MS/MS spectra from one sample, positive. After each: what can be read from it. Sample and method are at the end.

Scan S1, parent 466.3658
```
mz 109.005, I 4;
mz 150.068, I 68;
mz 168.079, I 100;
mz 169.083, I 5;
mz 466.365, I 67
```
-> Tentative composition C24H53NO5P+. (p = 0.73). tR 800 s.
Assigned peaks: 109.005 = C2H6O3P+; 168.079 = C5H15NO3P+; 466.365 = precursor

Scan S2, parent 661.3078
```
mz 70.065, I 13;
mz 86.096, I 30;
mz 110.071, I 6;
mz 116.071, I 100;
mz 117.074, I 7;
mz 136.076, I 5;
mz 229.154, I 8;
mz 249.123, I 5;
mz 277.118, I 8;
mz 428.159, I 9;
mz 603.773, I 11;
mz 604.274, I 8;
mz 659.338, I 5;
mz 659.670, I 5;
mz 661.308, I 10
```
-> Low-mass fragments fit 116.071 C5H10NO2+, 110.071 C5H8N3+, 86.096 C5H12N+, 70.065 C4H8N+. Commonly read as 86.096 (leucine or isoleucine immonium), though other structures fit. No confident formula. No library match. tR 459 s.

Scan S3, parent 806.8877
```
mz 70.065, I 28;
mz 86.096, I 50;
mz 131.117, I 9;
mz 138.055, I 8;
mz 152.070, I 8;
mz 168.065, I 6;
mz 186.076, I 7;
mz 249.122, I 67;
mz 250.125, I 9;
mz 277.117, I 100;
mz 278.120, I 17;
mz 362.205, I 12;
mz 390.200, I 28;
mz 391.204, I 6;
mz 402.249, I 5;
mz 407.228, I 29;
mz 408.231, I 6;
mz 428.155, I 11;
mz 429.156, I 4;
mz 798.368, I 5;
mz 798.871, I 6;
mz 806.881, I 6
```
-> Low-mass fragments fit 168.065 C8H10NO3+, 138.055 C7H8NO2+, 86.096 C5H12N+, 70.065 C4H8N+. Commonly read as 86.096 (leucine or isoleucine immonium), 70.065 (proline immonium), though other structures fit. No confident formula. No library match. tR 468 s.

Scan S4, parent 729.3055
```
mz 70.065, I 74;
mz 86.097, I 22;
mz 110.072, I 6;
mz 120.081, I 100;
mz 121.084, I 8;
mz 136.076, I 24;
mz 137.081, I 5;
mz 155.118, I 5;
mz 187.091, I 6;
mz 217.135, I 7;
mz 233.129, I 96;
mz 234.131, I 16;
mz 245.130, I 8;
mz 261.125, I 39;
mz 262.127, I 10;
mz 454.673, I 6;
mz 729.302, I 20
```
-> Low-mass fragments fit 136.076 C8H10NO+, 120.081 C8H10N+, 86.097 C5H12N+, 70.065 C4H8N+. Commonly read as 136.076 (tyrosine immonium), 120.081 (phenylalanine immonium), 86.097 (leucine or isoleucine immonium), though other structures fit. No confident formula. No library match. tR 418 s.

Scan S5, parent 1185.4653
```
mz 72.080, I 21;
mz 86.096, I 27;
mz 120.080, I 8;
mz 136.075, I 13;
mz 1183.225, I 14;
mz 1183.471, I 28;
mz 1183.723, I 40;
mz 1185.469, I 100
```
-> Low-mass fragments fit 120.080 C8H10N+, 86.096 C5H12N+, 72.080 C4H10N+. Commonly read as 120.080 (phenylalanine immonium), 86.096 (leucine or isoleucine immonium), though other structures fit. No confident formula. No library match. tR 541 s.

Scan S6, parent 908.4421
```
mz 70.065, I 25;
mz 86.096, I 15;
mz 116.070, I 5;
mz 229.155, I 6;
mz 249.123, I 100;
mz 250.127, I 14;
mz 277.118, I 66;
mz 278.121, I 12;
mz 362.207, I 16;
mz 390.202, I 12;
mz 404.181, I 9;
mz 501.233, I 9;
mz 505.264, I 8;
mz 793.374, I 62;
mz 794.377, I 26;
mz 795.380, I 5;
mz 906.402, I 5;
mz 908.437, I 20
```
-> Low-mass fragments fit 86.096 C5H12N+, 70.065 C4H8N+. Commonly read as 86.096 (leucine or isoleucine immonium), 70.065 (proline immonium), though other structures fit. No confident formula. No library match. tR 467 s.

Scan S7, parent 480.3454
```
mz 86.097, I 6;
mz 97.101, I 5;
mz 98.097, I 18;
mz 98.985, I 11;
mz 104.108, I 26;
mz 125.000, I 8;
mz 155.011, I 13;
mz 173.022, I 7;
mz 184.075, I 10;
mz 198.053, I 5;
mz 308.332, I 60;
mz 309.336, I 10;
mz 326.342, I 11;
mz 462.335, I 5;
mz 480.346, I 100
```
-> Probably LPE O-19:1, C24H50NO6P, as [M+H]+. (p = 0.89). tR 908 s.
Assigned peaks: 86.097 = C5H12N+; 97.101 = C7H13+; 98.097 = C6H12N+; 98.985 = H4O4P+; 104.108 = C5H14NO+; 125.000 = C2H6O4P+; 155.011 = C3H8O5P+; 173.022 = C3H10O6P+; 198.053 = C5H13NO5P+; 308.332 = C21H42N+; 326.342 = C21H44NO+; 462.335 = C24H49NO5P+ (H2O lost); 480.346 = precursor

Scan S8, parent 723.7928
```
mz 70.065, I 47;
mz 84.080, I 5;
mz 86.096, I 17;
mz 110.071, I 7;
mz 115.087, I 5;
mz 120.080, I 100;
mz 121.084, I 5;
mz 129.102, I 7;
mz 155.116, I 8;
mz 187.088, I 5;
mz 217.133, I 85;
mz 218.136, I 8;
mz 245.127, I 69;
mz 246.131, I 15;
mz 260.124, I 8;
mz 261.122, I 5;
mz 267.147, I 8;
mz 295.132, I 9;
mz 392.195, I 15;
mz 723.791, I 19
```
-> Low-mass fragments fit 120.080 C8H10N+, 115.087 C5H11N2O+, 110.071 C5H8N3+, 70.065 C4H8N+. Commonly read as 120.080 (phenylalanine immonium), 70.065 (proline immonium), though other structures fit. No confident formula. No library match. tR 448 s.

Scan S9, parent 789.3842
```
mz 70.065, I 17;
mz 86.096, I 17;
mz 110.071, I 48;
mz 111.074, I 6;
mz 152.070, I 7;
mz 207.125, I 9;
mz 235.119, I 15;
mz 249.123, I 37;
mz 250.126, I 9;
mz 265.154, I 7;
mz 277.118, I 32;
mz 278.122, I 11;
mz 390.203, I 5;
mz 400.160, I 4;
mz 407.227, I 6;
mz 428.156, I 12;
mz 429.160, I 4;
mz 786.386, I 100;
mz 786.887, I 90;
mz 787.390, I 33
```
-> Low-mass fragments fit 110.071 C5H8N3+, 86.096 C5H12N+, 70.065 C4H8N+. Commonly read as 110.071 (histidine immonium), 86.096 (leucine or isoleucine immonium), 70.065 (proline immonium), though other structures fit. No confident formula. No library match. tR 488 s.

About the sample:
Species: Orbicella faveolata
Acquired on: impact II
Preparation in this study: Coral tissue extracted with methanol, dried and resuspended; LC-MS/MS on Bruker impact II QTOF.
Material: coral tissue extract
Health: healthy (SCTLD absent)
Treatment: epoxy
Time: Winter
Setting: ECA
Project: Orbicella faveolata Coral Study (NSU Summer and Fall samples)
